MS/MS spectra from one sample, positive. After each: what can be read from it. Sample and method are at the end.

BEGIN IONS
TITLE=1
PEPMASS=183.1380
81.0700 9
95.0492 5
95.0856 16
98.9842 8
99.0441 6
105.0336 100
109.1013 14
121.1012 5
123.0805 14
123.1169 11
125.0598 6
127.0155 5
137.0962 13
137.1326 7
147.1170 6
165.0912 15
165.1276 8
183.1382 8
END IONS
Likely formula C11H18O2 ([M+H]+, ion C11H19O2+). Retention 561 s.

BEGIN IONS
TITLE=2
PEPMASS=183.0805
81.0699 8
95.0492 4 C6H7O+ (loss of C7H4)
95.0856 17
98.9842 8
99.0440 4
105.0336 100 C7H5O+ (loss of C6H6)
109.1013 13
121.1013 5
123.0804 13
123.1169 12
125.0598 6
127.0156 5
137.0962 13
137.1327 7
147.1169 5
165.0911 15
165.1276 6
183.0806 48 C13H11O+ (precursor)
END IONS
[M+H]+ of C13H10O; a weak lead is Benzophenone, O=C(c1ccccc1)c1ccccc1 or something close to it. Retention 563 s.
Candidates for C13H10O [M+H]+, with the chance of each: Benzophenone, O=C(c1ccccc1)c1ccccc1, p=0.36; not listed, p=0.64

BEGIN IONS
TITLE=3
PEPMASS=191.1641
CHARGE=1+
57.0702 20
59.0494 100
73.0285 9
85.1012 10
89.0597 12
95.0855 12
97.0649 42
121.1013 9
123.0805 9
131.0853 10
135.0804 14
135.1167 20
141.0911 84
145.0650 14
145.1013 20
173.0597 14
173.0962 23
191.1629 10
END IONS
Likely formula C10H22O3 ([M+H]+, ion C10H23O3+). Retention 564 s.

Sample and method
Source given for the study: environmental samples
Preparation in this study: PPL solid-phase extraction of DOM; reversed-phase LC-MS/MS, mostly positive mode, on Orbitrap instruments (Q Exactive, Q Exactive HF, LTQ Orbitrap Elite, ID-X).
Sample: extract: PPL solid-phase extraction; material: algae extract; method: laboratory 24
Study: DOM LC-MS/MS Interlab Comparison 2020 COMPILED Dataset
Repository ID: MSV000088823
